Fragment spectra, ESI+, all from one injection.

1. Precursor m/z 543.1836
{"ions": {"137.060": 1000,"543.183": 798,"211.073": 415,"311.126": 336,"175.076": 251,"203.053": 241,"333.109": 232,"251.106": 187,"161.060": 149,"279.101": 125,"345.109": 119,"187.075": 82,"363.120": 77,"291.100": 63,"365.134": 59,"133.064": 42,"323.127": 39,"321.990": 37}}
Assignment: Tentatively COc1cc(C2Oc3c(OC)cc(C=CCOC4OC(CO)C(O)C(O)C4O)cc3C2CO)ccc1O or a related isomer (C26H32O11, [M+Na]+). Likely class: 2-arylbenzofuran flavonoids. Confidence 0.52. tR 2.7 min.
Assigned peaks: 133.064 = C9H9O+; 137.060 = C8H9O2+; 161.060 = C10H9O2+; 175.076 = C11H11O2+; 187.075 = C12H11O2+; 203.053 = C6H12NaO6+; 211.073 = C12H12NaO2+; 251.106 = C17H15O2+; 279.101 = C18H15O3+; 311.126 = C17H20NaO4+; 333.109 = C19H18NaO4+; 345.109 = C20H18NaO4+; 363.120 = C20H20NaO5+; 543.183 = precursor
Ranked candidates for C26H32O11 [M+Na]+: COc1cc(C2Oc3c(OC)cc(C=CCOC4OC(CO)C(O)C(O)C4O)cc3C2CO)ccc1O, p=0.35; Dehydrodiconiferyl alcohol 4-O-beta-D-glucopyranoside, COc1cc(C2Oc3c(OC)cc(C=CCO)cc3C2CO)ccc1OC1OC(CO)C(O)C(O)C1O, p=0.08; something else, p=0.57

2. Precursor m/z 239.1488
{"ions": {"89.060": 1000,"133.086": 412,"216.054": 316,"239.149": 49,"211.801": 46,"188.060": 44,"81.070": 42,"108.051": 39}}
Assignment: Ion formula probably C10H23O6+. Possibly formed in the source. Confidence 0.76. tR 1.1 min.
Assigned peaks: 81.070 = C6H9+; 89.060 = C4H9O2+; 133.086 = C6H13O3+; 239.149 = precursor

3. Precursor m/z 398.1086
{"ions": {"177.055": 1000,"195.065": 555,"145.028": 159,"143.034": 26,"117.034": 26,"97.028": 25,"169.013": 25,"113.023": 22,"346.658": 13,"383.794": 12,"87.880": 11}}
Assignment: Ion formula probably C17H20NO10+. This ion alone may not settle the call. Confidence 0.55. tR 2.6 min.
Assigned peaks: 145.028 = C9H5O2+; 177.055 = C10H9O3+; 195.065 = C10H11O4+

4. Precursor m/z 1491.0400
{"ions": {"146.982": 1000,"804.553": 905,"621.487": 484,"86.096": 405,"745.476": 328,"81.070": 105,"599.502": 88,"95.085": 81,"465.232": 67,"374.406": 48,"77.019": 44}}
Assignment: Ion formula probably C84H150NO16P2+. This ion alone may not settle the call. Much of the strong signal is not assigned to this ion. tR 5.8 min.

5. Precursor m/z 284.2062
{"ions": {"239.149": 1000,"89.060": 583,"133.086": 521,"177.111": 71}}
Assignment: [M+NH4]+ of C12H26O6; best candidate, uncertain: 3,6,9,12,15-Pentaoxaheptadecan-1-ol, CCOCCOCCOCCOCCOCCO. Confidence 0.55. tR 1.1 min.
Assigned peaks: 89.060 = C4H9O2+; 133.086 = C6H13O3+; 239.149 = C10H23O6+
Ranked candidates for C12H26O6 [M+NH4]+: 3,6,9,12,15-Pentaoxaheptadecan-1-ol, CCOCCOCCOCCOCCOCCO, p=0.55; something else, p=0.45

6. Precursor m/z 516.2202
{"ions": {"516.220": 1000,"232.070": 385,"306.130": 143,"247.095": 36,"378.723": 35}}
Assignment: Ion formula probably C25H35NNaO9+. Confidence 0.60. tR 2.8 min.
Assigned peaks: 232.070 = C11H13NaO4+•; 247.095 = C12H16NaO4+; 516.220 = precursor
Ranked candidates for C25H35NO9 [M+Na]+: CC=Cc1cc(OC)c(OC(CO)C(NCCO)c2cc(OC)c(OC)c(OC)c2)c(OC)c1O (in silico), p=0.06; COc1cc(C(NCCO)C(CO)Oc2c(OC)cc(C=CCO)cc2OC)cc(OC)c1OC, p=0.06; something else, p=0.88

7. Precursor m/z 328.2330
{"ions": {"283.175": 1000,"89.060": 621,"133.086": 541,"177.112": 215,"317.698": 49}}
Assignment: [M+NH4]+ of C14H30O7; best candidate, uncertain: CCOCCOCCOCCOCCOCCOCCO. Confidence 0.63. tR 1.6 min.
Assigned peaks: 89.060 = C4H9O2+; 133.086 = C6H13O3+; 177.112 = C8H17O4+; 283.175 = C12H27O7+
Ranked candidates for C14H30O7 [M+NH4]+: CCOCCOCCOCCOCCOCCOCCO, p=0.63; something else, p=0.37

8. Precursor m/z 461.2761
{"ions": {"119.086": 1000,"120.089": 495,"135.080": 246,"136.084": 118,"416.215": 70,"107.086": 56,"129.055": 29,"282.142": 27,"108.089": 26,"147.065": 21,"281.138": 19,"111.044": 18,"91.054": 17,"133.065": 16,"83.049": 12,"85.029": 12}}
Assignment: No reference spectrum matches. Ranked ion formulas (unconfirmed): C24H37N4O5+, score 0.19. By mass alone: 135.080 C9H11O+, 119.086 C9H11+, 107.086 C8H11+. tR 4.8 min.

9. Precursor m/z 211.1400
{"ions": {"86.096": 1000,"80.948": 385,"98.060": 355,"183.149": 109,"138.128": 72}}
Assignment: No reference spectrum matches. No confident formula. By mass alone: 138.128 C9H16N+, 86.096 C5H12N+. Commonly read as 86.096 (leucine or isoleucine immonium), though other structures fit. tR 3.8 min.

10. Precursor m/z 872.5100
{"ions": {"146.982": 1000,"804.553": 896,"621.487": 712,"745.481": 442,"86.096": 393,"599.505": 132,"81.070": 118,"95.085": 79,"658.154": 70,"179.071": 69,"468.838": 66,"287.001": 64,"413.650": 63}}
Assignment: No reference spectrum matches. No confident formula. By mass alone: 95.085 C7H11+, 86.096 C5H12N+, 81.070 C6H9+. Commonly read as 86.096 (leucine or isoleucine immonium), though other structures fit. tR 7.0 min.

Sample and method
Organism or sample type: Zea mays
Mass spectrometer: Q-Exactive
Preparation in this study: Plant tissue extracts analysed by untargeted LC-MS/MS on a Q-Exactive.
Treatment: uninoculated control
Material: root
Time: time point T4
Title: Corn Time Laps II
Keywords: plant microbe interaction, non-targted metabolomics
